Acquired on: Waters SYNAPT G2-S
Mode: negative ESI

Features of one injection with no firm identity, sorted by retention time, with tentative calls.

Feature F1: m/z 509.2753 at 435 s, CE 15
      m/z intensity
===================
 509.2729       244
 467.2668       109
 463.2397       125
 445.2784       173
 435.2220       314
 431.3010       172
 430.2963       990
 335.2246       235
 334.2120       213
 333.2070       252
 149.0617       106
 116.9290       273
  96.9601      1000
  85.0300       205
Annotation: Ion formula probably C27H41O9-. This scan alone may not settle the call. Much of the strong signal is not assigned to this ion.

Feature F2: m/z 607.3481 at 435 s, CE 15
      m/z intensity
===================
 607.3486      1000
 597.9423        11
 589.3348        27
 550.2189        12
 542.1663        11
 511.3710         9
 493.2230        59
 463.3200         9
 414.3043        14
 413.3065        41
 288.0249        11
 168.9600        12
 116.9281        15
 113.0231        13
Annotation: Ion formula probably C33H51O10-.

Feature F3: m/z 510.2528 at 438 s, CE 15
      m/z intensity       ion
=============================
 510.2526      1000 C26H40NO7S- (precursor)
 466.2491        14
 446.2888        45 C26H40NO5- (loss of O2S)
 442.2142        36
 441.2129        51
 435.2199        13 C24H35O5S- (loss of C2H5NO2)
 431.2966        15
 430.2959        93 C26H40NO4- (loss of SO3)
 317.2097        25 C20H29O3-
 263.1634        15 C16H23O3-
 223.0943        34
 193.0837        25
  96.9598        75   HO4S-
  85.0296        11 C4H5O2-
Annotation: Ion formula probably C26H40NO7S-.
Ranked candidates for C26H41NO7S [M-H]-: CC(CCC(=O)NCC(=O)O)C1CCC2C3CC=C4CC(OS(=O)(=O)O)CCC4(C)C3CCC12C 32%; something else 68%

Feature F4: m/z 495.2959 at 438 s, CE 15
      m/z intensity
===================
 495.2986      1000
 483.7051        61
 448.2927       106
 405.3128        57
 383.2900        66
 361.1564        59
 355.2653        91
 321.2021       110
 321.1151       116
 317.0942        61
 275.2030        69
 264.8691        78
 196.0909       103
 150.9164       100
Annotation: The ion is C27H43O8-. This scan alone may not settle the call.

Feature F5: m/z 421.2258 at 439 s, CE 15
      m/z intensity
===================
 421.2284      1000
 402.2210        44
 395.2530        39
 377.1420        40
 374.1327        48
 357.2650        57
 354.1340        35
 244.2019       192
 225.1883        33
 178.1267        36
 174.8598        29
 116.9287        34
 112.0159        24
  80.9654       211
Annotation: [M-H]- of C20H38O7S; a weak lead is Docusate, CCCCC(CC)COC(=O)CC(C(=O)OCC(CC)CCCC)S(=O)(=O)O or something close to it.

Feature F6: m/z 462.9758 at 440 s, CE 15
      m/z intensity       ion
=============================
 462.9765       111 C18H14Cl3O8- (precursor)
 288.9414       107
 287.2234       267
 175.0250       111 C6H7O6-
 129.0202       136 C5H5O4-
 117.0170        85
 115.0043        83 C4H3O4-
 114.0274       117
 113.0243      1000 C5H5O3-
 111.0096        83 C5H3O3-
  95.0136       234 C5H3O2-
  87.0088       220 C3H3O3-
  85.0290       845 C4H5O2-
  71.0150        84 C3H3O2-
Annotation: Ion C18H14Cl3O8-, likely [M-H]- of C18H15Cl3O8; structure open. Likely class: Organooxygen compounds.
Ranked candidates for C18H15Cl3O8 [M-H]-: Triclosan glucuronide, O=C(O)C1OC(Oc2cc(Cl)ccc2Oc2ccc(Cl)cc2Cl)C(O)C(O)C1O 38%; something else 62%

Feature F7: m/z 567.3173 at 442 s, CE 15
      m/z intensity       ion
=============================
 567.3174      1000 C30H47O10- (precursor)
 549.3085        25 C30H45O9- (loss of H2O)
 506.3233        24
 505.3178        47 C29H45O7- (loss of CH2O3)
 433.2954        13 C26H41O5-
 392.2893        68
 391.2857       249 C24H39O4-
 345.2809        10
 175.0261        11 C6H7O6-
 113.0247        36 C5H5O3-
  95.0129        11 C5H3O2-
  85.0299        18 C4H5O2-
Annotation: [M-H]- of C30H48O10; a weak lead is deoxycholic acid 3-glucuronide, CC(CCC(=O)O)C1CCC2C3CCC4CC(OC5OC(C(=O)O)C(O)C(O)C5O)CCC4(C)C3CC(O)C12C or something close to it.
Ranked candidates for C30H48O10 [M-H]-: deoxycholic acid 3-glucuronide, CC(CCC(=O)O)C1CCC2C3CCC4CC(OC5OC(C(=O)O)C(O)C(O)C5O)CCC4(C)C3CC(O)C12C 49%; hyodeoxycholate 6-O-(beta-glucuronate), CC(CCC(=O)O)C1CCC2C3CC(OC4OC(C(=O)O)C(O)C(O)C4O)C4CC(O)CCC4(C)C3CCC12C 6%; something else 45%

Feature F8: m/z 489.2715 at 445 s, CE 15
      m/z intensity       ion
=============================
 489.2710      1000 C24H41O10- (precursor)
 445.2812        33 C23H41O8- (loss of CO2)
 428.2785        25
 423.3939        26
 422.2294        44
 421.2279        50
 371.8203        35
 314.2442        37
 313.2395       241 C18H33O4-
 295.2282        27 C18H31O3-
 277.2162        31 C18H29O2-
 275.1922        27
 201.1135        67 C10H17O4-
 113.0243        33 C5H5O3-
Annotation: Ion C24H41O10-, likely [M-H]- of C24H42O10; structure open. Likely class: Fatty Acyls. This scan alone may not settle the call.
Ranked candidates for C24H42O10 [M-H]-: 9-Hydroxy-10-O-glucuronoside-12Z-octadecenoate, CCCCCC=CCC(OC1OC(C(=O)O)C(O)C(O)C1O)C(O)CCCCCCCC(=O)O 7%; 10-Hydroxy-octadec-12Z-enoate-9-glucuronide, CCCCCC=CCC(O)C(CCCCCCCC(=O)O)OC1OC(C(=O)O)C(O)C(O)C1O 7%; 12-Hydroxy-13-O-glucuronoside-octadec-9Z-enoate, CCCCCC(O)C(CC=CCCCCCCCC(=O)O)OC1OC(C(=O)O)C(O)C(O)C1O 4%; something else 82%

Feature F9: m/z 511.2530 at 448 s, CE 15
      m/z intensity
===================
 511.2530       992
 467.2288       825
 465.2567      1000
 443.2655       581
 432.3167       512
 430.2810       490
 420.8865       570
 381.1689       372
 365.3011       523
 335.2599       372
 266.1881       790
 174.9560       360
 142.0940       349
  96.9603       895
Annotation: The ion is C24H40NaO10-. This ion alone may not settle the call. Much of the strong signal is not assigned to this ion.

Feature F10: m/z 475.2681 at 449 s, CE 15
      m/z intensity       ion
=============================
 475.2678       546 C25H40NaO7- (precursor)
 429.2649       127 C24H38NaO5- (loss of CH2O2)
 409.2932        83
 408.2839       223
 407.2805      1000
 343.2407        73
 339.9216        78
 339.1081        86
 316.1145        75
 299.1610       143 C17H24NaO3-
 223.1721       164 C14H23O2-
 118.9272        78
 116.9280       261
 113.0256        99 C5H5O3-
Annotation: Ion formula probably C25H40NaO7-. This ion alone may not settle the call.

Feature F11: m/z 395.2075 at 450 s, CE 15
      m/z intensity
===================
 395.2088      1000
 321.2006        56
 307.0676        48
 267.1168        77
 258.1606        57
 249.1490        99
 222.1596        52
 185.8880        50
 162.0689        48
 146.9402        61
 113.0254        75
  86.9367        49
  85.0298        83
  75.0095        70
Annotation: Ion formula probably C21H31O7-.

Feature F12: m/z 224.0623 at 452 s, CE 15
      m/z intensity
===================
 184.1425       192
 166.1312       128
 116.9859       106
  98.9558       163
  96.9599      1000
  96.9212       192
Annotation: Likely multiply charged ion. This ion alone may not settle the call.

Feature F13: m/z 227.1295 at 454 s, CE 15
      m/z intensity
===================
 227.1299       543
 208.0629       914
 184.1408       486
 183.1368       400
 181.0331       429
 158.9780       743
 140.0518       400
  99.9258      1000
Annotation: Ion formula probably C12H19O4-. This scan alone may not settle the call. Much of the strong signal is not assigned to this ion.

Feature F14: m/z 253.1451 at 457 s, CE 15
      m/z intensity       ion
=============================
 253.1451        95 C14H21O4- (precursor)
 240.2751        70
 223.1375        51
 212.2612        39
 205.1249        32
 191.1430        88 C13H19O- (loss of CH2O3)
 185.0248        40
 179.1451      1000 C12H19O- (loss of C2H2O3)
 125.0982        67 C8H13O-
 123.0816        33
 117.0842        32
 115.0767        71 C6H11O2-
  81.0164        40
  78.9130        53
Annotation: Ion C14H21O4-, likely [M-H]- of C14H22O4; structure open.

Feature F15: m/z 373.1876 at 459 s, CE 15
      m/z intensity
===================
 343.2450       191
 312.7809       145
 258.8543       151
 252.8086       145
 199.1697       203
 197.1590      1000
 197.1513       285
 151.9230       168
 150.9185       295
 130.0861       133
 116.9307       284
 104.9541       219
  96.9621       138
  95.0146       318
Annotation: Ion formula probably C18H29O8-. This scan alone may not settle the call. Much of the strong signal is not assigned to this ion.

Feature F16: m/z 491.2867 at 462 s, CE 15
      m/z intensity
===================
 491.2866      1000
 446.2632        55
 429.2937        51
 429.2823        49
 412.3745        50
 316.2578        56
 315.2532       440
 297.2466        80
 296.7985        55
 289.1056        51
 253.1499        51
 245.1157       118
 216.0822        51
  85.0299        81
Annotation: Precursor loses CH3NO to 446.2632, C6H8O6 to 315.2532. No formula scored well. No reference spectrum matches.

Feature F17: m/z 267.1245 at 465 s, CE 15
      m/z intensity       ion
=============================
 246.2050       118
 245.9663       129
 223.1338      1000 C13H19O3- (loss of CO2)
 205.1594       118
 201.1473       166
 188.1184        99
 180.1499       189
 180.1453       212
 179.1441       983 C12H19O- (loss of C2O4)
 161.1353       114
 157.8086       122
  98.9570       110
  87.0852       144
  60.9832       209
Annotation: Ion C14H19O5-, likely [M-H]- of C14H20O5; structure open.
Ranked candidates for C14H20O5 [M-H]-: CCCCCc1oc(CCC(=O)O)c(C(=O)O)c1C 38%; 2-(1-carboxyethyl)-4-methyl-5-pentylfuran-3-carboxylic acid, CCCCCc1oc(C(C)C(=O)O)c(C(=O)O)c1C 4%; something else 58%

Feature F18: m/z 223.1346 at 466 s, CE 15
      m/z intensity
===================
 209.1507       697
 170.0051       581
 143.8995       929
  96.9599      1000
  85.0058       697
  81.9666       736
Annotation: The ion is C13H19O3-. This scan alone may not settle the call. Much of the strong signal is not assigned to this ion.

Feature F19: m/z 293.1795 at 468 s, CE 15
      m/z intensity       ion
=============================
 293.1808      1000 C14H29O4S- (precursor)
 277.9740        28
 277.1801        43
 243.1967        31 C14H27O3- (loss of H2OS)
 211.1299        31
 194.9079        24
 180.9981        21
 179.0361        20
 177.0903        33
 159.8948        63
 146.0377        65
 122.0251        33
 100.9336        28
  96.9604       440   HO4S-
Annotation: Ion C14H29O4S-, likely [M-H]- of C14H30O4S; structure open. Likely class: Organic sulfuric acids and derivatives.
Ranked candidates for C14H30O4S [M-H]-: sodium-tetradecyl-sulfate, CCCCC(CC)CCC(CC(C)C)OS(=O)(=O)O 38%; Myristyl sulfate, CCCCCCCCCCCCCCOS(=O)(=O)O 6%; tetradecan-2-yl hydrogen sulfate, CCCCCCCCCCCCC(C)OS(=O)(=O)O 3%; 7-methyltridecyl hydrogen sulfate, CCCCCCC(C)CCCCCCOS(=O)(=O)O 3%; something else 50%

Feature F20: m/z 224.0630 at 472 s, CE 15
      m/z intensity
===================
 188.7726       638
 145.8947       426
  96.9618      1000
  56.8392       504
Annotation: Likely inorganic or metal-containing ion. This scan alone may not settle the call. The spectrum may be mixed.

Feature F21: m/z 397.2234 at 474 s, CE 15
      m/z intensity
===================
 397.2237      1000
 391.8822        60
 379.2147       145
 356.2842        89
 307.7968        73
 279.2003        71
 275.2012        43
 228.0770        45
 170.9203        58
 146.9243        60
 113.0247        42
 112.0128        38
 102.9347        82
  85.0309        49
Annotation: Ion formula probably C21H33O7-.

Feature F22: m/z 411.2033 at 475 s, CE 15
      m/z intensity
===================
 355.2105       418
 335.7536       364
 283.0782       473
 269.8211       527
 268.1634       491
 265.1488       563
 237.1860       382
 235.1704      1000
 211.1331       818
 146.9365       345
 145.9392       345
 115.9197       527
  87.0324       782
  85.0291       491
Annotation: Ion formula probably C21H31O8-. This scan alone may not settle the call. Much of the strong signal is not assigned to this ion.

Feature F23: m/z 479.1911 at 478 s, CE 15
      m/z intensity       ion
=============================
 411.2055       101
 308.7272       128
 304.1579       106
 303.1587       259 C18H23O4-
 300.1695       131
 297.7958       113
 263.7131       101
 236.1752       270
 235.1694      1000 C15H23O2-
 221.1962       143
 164.0358        98
 156.9091       154
 146.9376       233
 113.0241       173 C5H5O3-
Annotation: Ion formula probably C24H31O10-.

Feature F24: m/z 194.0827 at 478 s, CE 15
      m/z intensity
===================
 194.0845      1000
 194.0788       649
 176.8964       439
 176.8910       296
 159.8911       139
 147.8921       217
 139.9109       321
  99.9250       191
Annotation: The ion is C10H12NO3-. This scan alone may not settle the call. The spectrum may be mixed.

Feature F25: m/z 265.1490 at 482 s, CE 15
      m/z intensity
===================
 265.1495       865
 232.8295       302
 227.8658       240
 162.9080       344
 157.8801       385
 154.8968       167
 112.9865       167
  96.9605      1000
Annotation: The ion is C12H25O4S-. This scan alone may not settle the call.

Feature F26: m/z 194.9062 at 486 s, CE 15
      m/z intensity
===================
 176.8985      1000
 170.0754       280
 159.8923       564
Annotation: Likely inorganic or metal-containing ion. This scan alone may not settle the call. The spectrum may be mixed.

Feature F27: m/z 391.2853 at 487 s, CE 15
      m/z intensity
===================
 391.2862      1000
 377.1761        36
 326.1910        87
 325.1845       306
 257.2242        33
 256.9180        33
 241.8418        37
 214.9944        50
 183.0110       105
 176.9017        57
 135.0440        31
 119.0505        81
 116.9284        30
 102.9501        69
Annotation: Ion formula probably C24H39O4-.

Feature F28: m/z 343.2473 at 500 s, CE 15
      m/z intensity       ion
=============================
 316.2589       181
 315.2529      1000 C18H35O4- (loss of CO)
 313.2362       125 C18H33O4- (loss of CH2O)
 298.2461        64
 297.2428        76 C18H33O3- (loss of CH2O2)
 284.0975       111
 253.0108        88
 251.2360        70
 208.8296        67
 199.0081        79
 191.1013        82
 167.0889        58
 138.9142        96
 116.9277        61
Annotation: The ion is C19H35O5-. Likely class: Fatty Acyls. This scan alone may not settle the call.

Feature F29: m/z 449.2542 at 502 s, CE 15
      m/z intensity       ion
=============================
 449.2543      1000 C25H37O7- (precursor)
 432.2459         8
 431.2454        17 C25H35O6- (loss of H2O)
 315.2325         6 C21H31O2-
 271.2077         9 C19H27O-
 129.0202         7 C5H5O4-
 113.0245        20 C5H5O3-
  85.0297        21 C4H5O2-
Annotation: Ion formula probably C25H37O7-.
Ranked candidates for C25H38O7 [M-H]-: CC12C=CCC1C1CCC3CC(OC4OC(C(=O)O)C(O)C(O)C4O)CCC3(C)C1CC2 15%; something else 85%
